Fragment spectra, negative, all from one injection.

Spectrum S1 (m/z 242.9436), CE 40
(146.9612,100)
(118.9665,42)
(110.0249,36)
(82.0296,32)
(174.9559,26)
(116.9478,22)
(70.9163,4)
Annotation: Likely inorganic or metal-containing ion. A better scan would help confirm this. Estimated probability 0.78. The spectrum may be mixed. Retention time: 2.8 min.

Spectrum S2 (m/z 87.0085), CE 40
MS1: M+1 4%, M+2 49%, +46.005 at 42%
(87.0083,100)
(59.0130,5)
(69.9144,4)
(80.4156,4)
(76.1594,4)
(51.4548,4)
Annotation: The ion is C3H3O3-. A better scan would help confirm this. Retention time: 2.8 min.

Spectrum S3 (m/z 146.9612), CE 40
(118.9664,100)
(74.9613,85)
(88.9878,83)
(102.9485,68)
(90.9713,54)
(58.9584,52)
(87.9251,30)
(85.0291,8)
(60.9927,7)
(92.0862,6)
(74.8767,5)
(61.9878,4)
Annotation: Likely inorganic or metal-containing ion. Estimated probability 0.80. The spectrum may be mixed. Retention time: 2.8 min.

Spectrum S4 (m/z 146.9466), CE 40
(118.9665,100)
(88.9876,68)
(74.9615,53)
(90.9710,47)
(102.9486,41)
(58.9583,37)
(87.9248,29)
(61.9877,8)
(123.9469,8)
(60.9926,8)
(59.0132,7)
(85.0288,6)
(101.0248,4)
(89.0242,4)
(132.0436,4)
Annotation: Likely inorganic or metal-containing ion. Estimated probability 0.80. The spectrum may be mixed. Retention time: 2.8 min.

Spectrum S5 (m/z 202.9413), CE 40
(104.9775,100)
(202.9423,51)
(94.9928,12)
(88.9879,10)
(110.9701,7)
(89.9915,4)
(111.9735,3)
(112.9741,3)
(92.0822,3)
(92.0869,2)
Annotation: Likely inorganic or metal-containing ion. Estimated probability 0.80. Retention time: 2.9 min.

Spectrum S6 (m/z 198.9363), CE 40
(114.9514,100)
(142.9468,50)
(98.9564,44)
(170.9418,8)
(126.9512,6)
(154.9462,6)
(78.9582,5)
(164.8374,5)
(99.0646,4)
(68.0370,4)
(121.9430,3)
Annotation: Likely inorganic or metal-containing ion. Estimated probability 0.80. Retention time: 2.9 min.

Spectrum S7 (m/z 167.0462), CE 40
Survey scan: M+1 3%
(70.0293,100) (C3H4NO-)
(167.0462,55) (precursor)
(138.9297,46)
(110.9351,7)
(123.0560,7) (C6H7N2O-)
(165.1443,6)
(83.0206,6)
Annotation: Ion formula probably C7H7N2O3-. Estimated probability 0.53. Retention time: 2.9 min.
Candidates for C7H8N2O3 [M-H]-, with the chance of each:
  4-(2-cyanoethylamino)-4-oxobut-2-enoic acid, N#CCCNC(=O)C=CC(=O)O (0.35)
  N-(prop-2-enoylcarbamoyl)prop-2-enamide, C=CC(=O)NC(=O)NC(=O)C=C (0.05)
  other (0.60)

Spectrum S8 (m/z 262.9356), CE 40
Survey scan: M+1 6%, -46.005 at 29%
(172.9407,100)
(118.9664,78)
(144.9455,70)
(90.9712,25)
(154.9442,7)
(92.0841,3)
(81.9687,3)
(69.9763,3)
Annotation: Likely inorganic or metal-containing ion. Estimated probability 0.80. Retention time: 2.9 min.

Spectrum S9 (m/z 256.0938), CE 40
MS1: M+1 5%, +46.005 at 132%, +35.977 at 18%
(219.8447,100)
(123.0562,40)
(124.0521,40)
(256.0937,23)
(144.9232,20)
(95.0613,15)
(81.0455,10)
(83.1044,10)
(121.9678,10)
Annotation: The ion is C10H14N3O5-. A better scan would help confirm this. Much of the strong signal is not assigned to this ion. Retention time: 2.9 min.

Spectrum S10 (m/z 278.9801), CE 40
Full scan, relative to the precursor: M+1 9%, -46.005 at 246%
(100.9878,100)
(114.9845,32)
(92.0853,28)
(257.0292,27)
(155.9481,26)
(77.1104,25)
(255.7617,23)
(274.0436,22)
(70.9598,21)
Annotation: Likely inorganic or metal-containing ion. A better scan would help confirm this. Estimated probability 0.78. Retention time: 2.9 min.

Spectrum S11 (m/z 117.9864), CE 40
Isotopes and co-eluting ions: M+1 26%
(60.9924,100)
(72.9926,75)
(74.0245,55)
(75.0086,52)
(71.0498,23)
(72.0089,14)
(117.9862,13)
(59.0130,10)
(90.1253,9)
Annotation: Ion formula probably C3HO5-. What was isolated is the M+1 isotope of that ion. Estimated probability 0.90. Retention time: 2.9 min.

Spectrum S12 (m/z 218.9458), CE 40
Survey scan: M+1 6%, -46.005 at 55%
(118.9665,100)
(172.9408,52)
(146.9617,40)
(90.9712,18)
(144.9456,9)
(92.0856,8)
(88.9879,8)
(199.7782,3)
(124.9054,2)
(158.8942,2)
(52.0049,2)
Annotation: Likely inorganic or metal-containing ion. Estimated probability 0.80. Retention time: 3.0 min.

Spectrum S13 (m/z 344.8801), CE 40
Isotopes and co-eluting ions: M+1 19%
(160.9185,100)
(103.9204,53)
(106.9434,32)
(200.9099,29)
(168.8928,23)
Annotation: Likely inorganic or metal-containing ion. Estimated probability 0.80. Retention time: 3.0 min.

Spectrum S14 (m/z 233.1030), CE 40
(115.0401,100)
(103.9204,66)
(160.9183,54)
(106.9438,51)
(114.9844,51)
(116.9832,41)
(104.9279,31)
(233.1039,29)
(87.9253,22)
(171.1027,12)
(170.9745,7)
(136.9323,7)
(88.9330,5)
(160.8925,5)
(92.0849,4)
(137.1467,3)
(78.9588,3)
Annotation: Ion formula probably C10H17O6-. Much of the strong signal is not assigned to this ion. The spectrum may be mixed. Retention time: 3.0 min.

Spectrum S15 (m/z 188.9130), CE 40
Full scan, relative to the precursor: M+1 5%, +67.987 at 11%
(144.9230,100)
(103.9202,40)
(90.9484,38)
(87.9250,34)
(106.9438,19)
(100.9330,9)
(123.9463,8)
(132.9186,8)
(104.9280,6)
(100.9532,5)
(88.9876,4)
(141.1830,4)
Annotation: Likely inorganic or metal-containing ion. Estimated probability 0.80. Retention time: 3.0 min.

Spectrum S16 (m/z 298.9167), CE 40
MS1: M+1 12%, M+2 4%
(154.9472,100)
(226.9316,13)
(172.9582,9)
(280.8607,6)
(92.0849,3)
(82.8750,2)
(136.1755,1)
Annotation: Likely inorganic or metal-containing ion. Estimated probability 0.80. Retention time: 3.0 min.

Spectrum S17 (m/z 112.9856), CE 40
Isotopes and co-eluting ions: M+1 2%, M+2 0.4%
(68.9952,100) (CF3-)
(112.9858,4) (precursor)
(84.9904,1)
Annotation: Likely Trifluoroacetic acid, O=C(O)C(F)(F)F (C2HF3O2, [M-H]-). Class: Carboxylic acids and derivatives. Estimated probability 0.81. Retention time: 3.0 min.
Candidates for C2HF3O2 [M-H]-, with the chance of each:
  Trifluoroacetic acid, O=C(O)C(F)(F)F (0.81)
  other (0.19)

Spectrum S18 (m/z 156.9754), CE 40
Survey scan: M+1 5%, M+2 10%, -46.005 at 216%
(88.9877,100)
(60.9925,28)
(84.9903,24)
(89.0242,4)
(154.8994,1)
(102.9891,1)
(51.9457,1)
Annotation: Reads as magnesium adduct ion (MgC5H2O3Na-). Estimated probability 0.51. Retention time: 3.1 min.

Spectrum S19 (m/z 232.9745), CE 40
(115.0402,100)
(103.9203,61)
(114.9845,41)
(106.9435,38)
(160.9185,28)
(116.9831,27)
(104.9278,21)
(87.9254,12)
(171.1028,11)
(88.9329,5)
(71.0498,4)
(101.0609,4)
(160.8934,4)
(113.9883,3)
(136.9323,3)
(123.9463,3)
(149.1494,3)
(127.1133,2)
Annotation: Likely inorganic or metal-containing ion. Estimated probability 0.80. The spectrum may be mixed. Retention time: 3.1 min.

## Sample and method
Organism: Canis lupus familiaris
MS platform: Thermo Q Exactive Orbitrap
Preparation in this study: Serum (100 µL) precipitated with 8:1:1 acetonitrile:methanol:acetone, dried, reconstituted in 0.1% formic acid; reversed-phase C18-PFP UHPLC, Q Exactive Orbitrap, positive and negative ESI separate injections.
Material: serum
This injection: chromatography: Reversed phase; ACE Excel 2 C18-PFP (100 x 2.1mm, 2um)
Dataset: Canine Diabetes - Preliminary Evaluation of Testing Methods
